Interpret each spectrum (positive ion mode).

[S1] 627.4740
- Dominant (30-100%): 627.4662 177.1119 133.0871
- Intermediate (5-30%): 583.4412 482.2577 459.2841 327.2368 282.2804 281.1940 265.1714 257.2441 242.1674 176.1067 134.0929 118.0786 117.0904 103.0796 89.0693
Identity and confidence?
Ion formula probably C32H67O11+. This scan alone may not settle the call. tR 6.6 min.

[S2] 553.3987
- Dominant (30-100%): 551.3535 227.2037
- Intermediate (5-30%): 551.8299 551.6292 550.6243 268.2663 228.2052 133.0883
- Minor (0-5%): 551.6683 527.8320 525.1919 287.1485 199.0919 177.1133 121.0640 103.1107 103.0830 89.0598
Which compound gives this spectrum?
Ion formula probably C28H57O10+. This scan alone may not settle the call. Much of the strong signal is not assigned to this ion. tR 6.4 min.

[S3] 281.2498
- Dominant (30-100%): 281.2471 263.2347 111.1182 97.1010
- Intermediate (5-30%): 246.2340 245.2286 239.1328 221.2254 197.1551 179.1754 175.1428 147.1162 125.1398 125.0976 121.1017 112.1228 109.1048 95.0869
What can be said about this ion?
Likely the lipid FA 18:2 (C18H32O2, [M+H]+). (p = 0.81). tR 7.4 min.
Assigned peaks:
95.0869 C7H11+ loss of C11H22O2
97.1010 C7H13+ loss of C11H20O2
111.1182 C8H15+ loss of C10H18O2
121.1017 C9H13+ loss of C9H20O2
125.0976 C8H13O+ loss of C10H20O
147.1162 C11H15+ loss of C7H18O2
197.1551 C12H21O2+ loss of C6H12
221.2254 C16H29+ loss of C2H4O2
245.2286 C18H29+ loss of 2 H2O
263.2347 C18H31O+ loss of H2O
281.2471 precursor

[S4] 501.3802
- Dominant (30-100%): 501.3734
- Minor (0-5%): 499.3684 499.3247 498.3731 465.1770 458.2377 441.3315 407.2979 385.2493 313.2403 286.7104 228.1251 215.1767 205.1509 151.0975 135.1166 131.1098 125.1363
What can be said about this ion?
Ion formula probably C26H54NaO7+. This ion alone may not settle the call. tR 7.3 min.

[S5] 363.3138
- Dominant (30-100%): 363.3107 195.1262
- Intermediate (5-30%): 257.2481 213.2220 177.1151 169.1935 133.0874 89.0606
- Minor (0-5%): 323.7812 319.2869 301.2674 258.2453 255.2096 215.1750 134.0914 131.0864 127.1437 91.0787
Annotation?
Ion formula C20H43O5+; adduct and structure open. Likely class: Organooxygen compounds. This scan alone may not settle the call. (p = 0.95). tR 6.7 min.
Assigned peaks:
131.0864 C10H11+
169.1935 C12H25+ loss of C8H18O5
213.2220 C14H29O+ loss of C6H14O4
257.2481 C16H33O2+ loss of C4H10O3
319.2869 C18H39O4+ loss of C2H4O
363.3107 precursor

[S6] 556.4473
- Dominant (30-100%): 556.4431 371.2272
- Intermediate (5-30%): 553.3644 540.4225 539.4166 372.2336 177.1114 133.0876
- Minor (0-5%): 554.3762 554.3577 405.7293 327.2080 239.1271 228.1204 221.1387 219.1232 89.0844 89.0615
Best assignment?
Ion formula probably C28H62NO9+. This scan alone may not settle the call. (p = 0.87). tR 6.6 min.
Assigned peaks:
177.1114 C8H17O4+
221.1387 C10H21O5+
371.2272 C16H35O9+ loss of C12H27N
539.4166 C28H59O9+ loss of NH3
556.4431 precursor

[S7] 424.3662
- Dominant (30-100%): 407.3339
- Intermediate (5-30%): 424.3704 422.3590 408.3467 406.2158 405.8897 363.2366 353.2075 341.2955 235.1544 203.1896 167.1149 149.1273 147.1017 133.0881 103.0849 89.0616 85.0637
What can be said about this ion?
Tentatively Laureth-5, CCCCCCCCCCCCOCCOCCOCCOCCOCCO or a related isomer (C22H46O6, [M+NH4]+). Likely class: Organooxygen compounds. This scan alone may not settle the call. (p = 0.60). tR 6.8 min.
Structure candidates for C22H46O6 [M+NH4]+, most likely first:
Laureth-5, CCCCCCCCCCCCOCCOCCOCCOCCOCCO (0.60)
CC(C)CCCCCCCCCOCCOCCOCCOCCOCCO (0.03)
CCCCCC(C)CCCCCOCCOCCOCCOCCOCCO (0.03)
CCCCCCC(C)CCCCOCCOCCOCCOCCOCCO (0.03)
none of these (0.31)
Assigned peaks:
85.0637 C5H9O+
147.1017 C7H15O3+
407.3339 C22H47O6+ loss of NH3

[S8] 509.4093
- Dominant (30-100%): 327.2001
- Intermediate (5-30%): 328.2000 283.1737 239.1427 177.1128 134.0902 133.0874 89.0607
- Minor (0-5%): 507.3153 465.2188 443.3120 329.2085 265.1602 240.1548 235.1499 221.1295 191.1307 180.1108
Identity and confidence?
Ion formula probably C27H57O8+. This ion alone may not settle the call. (p = 0.75). tR 7.0 min.
Assigned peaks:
283.1737 C12H27O7+
327.2001 C14H31O8+ loss of C13H26

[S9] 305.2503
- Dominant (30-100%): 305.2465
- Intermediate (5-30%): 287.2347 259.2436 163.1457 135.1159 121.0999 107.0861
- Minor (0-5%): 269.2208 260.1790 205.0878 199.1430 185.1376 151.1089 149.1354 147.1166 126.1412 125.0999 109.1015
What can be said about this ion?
Ion formula probably C20H33O2+. (p = 0.83). tR 7.3 min.
Assigned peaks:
107.0861 C8H11+ loss of C12H22O2
109.1015 C8H13+ loss of C12H20O2
121.0999 C9H13+ loss of C11H20O2
135.1159 C10H15+ loss of C10H18O2
147.1166 C11H15+ loss of C9H18O2
259.2436 C19H31+ loss of CH2O2
287.2347 C20H31O+ loss of H2O
305.2465 precursor

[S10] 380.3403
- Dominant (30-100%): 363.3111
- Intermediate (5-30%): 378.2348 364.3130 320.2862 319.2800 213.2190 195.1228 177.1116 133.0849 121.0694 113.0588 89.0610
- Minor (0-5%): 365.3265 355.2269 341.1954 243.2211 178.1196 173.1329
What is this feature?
Tentatively 3,6,9,12-Tetraoxatetracosan-1-ol, CCCCCCCCCCCCOCCOCCOCCOCCO or a related isomer (C20H42O5, [M+NH4]+). Likely class: Organooxygen compounds. (p = 0.58). tR 6.7 min.
Structure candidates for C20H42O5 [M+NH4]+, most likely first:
3,6,9,12-Tetraoxatetracosan-1-ol, CCCCCCCCCCCCOCCOCCOCCOCCO (0.58)
2-[2-[2-[2-(10-methylundecoxy)ethoxy]ethoxy]ethoxy]ethanol, CC(C)CCCCCCCCCOCCOCCOCCOCCO (0.08)
2-[2-[2-[2-(3-methylundecoxy)ethoxy]ethoxy]ethoxy]ethanol, CCCCCCCCC(C)CCOCCOCCOCCOCCO (0.03)
2-[2-[2-[2-(9-methylundecoxy)ethoxy]ethoxy]ethoxy]ethanol, CCC(C)CCCCCCCCOCCOCCOCCOCCO (0.03)
2-[2-[2-[2-(5-methylundecoxy)ethoxy]ethoxy]ethoxy]ethanol, CCCCCCC(C)CCCCOCCOCCOCCOCCO (0.03)
none of these (0.25)
Assigned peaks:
113.0588 C6H9O2+
173.1329 C13H17+
195.1228 C8H19O5+ loss of C12H27N
363.3111 C20H43O5+ loss of NH3

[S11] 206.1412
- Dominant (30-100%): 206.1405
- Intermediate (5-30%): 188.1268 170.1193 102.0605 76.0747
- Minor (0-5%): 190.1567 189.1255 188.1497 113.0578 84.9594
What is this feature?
Tentatively Dexpanthenol, CC(C)(CO)C(O)C(=O)NCCCO or a related isomer (C9H19NO4, [M+H]+). (p = 0.68). tR 7.1 min.
Structure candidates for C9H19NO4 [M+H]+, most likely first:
Dexpanthenol, CC(C)(CO)C(O)C(=O)NCCCO (0.34)
CC(O)CNC(=O)C(O)C(C)(C)CO (in silico) (0.04)
none of these (0.62)
Assigned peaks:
76.0747 C3H10NO+ loss of C6H10O3
113.0578 C6H9O2+ loss of C3H11NO2
170.1193 C9H16NO2+ loss of 2 H2O
188.1268 C9H18NO3+ loss of H2O
206.1405 precursor

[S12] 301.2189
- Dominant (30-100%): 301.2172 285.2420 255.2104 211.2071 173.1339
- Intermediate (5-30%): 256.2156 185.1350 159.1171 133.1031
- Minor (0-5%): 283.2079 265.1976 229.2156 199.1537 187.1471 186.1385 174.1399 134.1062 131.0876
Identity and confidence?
Ion formula probably C20H29O2+. tR 6.5 min.

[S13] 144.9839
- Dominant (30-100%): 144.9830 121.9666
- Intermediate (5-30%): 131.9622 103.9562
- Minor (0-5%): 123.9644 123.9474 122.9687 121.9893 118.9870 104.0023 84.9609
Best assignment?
Ion formula probably C5H2N2NaS+. This scan alone may not settle the call. tR 7.1 min.

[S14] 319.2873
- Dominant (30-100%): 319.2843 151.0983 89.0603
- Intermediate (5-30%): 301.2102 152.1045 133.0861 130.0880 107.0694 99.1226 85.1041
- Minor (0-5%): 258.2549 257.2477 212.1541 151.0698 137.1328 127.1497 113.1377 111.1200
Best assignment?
Ion formula C18H39O4+; adduct and structure open. This scan alone may not settle the call. tR 6.7 min.

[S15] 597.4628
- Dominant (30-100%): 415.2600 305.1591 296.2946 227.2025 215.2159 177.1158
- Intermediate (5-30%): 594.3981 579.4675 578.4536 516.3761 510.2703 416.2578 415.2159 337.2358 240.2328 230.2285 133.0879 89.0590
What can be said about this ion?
Ion formula probably C31H65O10+. This scan alone may not settle the call. Much of the strong signal is not assigned to this ion. tR 6.9 min.

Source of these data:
Organism: Homo sapiens
Mass spectrometer: maXis
Preparation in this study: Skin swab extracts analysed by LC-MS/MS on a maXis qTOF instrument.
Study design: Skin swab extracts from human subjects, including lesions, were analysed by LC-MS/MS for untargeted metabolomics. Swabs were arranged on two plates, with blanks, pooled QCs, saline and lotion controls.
Sample: material: skin swab extract
Dataset: skin swabs
Repository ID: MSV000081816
